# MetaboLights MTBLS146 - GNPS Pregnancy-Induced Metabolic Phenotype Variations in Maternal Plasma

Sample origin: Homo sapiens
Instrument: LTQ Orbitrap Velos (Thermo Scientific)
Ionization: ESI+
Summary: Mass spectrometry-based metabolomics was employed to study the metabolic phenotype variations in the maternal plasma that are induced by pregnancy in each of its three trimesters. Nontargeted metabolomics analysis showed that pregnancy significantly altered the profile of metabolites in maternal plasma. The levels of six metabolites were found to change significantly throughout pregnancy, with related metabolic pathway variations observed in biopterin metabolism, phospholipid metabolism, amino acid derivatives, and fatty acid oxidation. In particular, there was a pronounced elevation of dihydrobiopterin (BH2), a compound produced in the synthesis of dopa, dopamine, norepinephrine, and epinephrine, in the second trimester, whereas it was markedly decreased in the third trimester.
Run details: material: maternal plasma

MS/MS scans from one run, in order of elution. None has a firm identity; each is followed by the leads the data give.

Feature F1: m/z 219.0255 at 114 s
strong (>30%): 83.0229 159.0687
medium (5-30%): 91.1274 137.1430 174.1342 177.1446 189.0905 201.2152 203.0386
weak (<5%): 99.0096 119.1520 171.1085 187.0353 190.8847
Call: Likely inorganic or metal-containing ion. This scan alone may not settle the call. Confidence 0.76.

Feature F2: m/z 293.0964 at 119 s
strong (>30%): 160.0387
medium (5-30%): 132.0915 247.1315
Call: Likely EDTA, O=C(O)CN(CCN(CC(=O)O)CC(=O)O)CC(=O)O (C10H16N2O8, [M+H]+). Likely class: Carboxylic acids and derivatives. This scan alone may not settle the call. Confidence 0.86.
Ranked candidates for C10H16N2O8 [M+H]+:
EDTA, O=C(O)CN(CCN(CC(=O)O)CC(=O)O)CC(=O)O (86%)
none of these (14%)
Peak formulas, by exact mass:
160.0387: C9H6NO2+

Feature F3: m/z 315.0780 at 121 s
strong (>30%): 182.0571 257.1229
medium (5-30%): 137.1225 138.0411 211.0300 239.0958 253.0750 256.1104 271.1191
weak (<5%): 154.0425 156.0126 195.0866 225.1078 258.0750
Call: Tentative composition C10H16N2NaO8+. This scan alone may not settle the call. Much of the strong signal is not assigned to this ion.

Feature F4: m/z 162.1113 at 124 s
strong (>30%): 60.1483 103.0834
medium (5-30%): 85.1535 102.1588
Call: Tentative composition C7H16NO3+. This scan alone may not settle the call. Much of the strong signal is not assigned to this ion.

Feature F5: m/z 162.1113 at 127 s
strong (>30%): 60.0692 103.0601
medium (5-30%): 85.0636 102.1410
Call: Tentative composition C7H16NO3+. This scan alone may not settle the call. Much of the strong signal is not assigned to this ion.

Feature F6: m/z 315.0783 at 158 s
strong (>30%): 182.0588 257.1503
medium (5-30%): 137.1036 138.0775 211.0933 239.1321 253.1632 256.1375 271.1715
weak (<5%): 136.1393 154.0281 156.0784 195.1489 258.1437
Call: Tentative composition C10H16N2NaO8+. This scan alone may not settle the call. Much of the strong signal is not assigned to this ion.

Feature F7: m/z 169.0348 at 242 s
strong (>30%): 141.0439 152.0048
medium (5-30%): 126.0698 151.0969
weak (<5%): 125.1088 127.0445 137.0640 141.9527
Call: Tentative composition C5H5N4O3+. This scan alone may not settle the call.

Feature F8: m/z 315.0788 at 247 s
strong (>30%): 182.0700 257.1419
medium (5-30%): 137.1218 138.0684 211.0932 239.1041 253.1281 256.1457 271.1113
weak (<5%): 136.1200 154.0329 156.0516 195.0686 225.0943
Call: Tentative composition C10H16N2NaO8+. This scan alone may not settle the call. Much of the strong signal is not assigned to this ion.

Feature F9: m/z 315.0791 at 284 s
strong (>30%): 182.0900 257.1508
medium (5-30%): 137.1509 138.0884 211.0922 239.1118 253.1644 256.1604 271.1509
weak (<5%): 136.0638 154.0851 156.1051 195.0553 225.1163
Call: Tentative composition C10H16N2NaO8+. This scan alone may not settle the call. Much of the strong signal is not assigned to this ion.

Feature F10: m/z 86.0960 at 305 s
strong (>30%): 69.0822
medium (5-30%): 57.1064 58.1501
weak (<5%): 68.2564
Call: Composition C5H12N+; not identified further. This scan alone may not settle the call. Much of the strong signal is not assigned to this ion.

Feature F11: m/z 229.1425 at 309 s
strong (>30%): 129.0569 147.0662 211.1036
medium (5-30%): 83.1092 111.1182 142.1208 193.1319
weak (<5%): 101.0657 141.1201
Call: Composition C12H21O4+; not identified further. This scan alone may not settle the call. Much of the strong signal is not assigned to this ion.

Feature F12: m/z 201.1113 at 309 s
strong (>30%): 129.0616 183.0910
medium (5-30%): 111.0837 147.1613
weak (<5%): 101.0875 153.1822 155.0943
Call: Tentative composition C10H17O4+. This scan alone may not settle the call. Much of the strong signal is not assigned to this ion.

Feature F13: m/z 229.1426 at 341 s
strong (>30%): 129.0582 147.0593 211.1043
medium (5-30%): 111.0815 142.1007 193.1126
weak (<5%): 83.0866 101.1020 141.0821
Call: Tentative composition C12H21O4+. This scan alone may not settle the call. Much of the strong signal is not assigned to this ion.

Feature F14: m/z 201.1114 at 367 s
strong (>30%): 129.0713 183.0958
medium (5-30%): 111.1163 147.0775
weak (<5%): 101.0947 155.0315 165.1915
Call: Tentative composition C10H17O4+. This scan alone may not settle the call. Confidence 0.72.
Peak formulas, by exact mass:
101.0947: C6H13O+
111.1163: C8H15+ (C2H2O4 lost)
129.0713: C10H9+ (H8O4 lost)

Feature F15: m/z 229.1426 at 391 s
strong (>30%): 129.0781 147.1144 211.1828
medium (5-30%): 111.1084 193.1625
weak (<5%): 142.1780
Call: Tentative composition C12H21O4+. This scan alone may not settle the call. Much of the strong signal is not assigned to this ion.
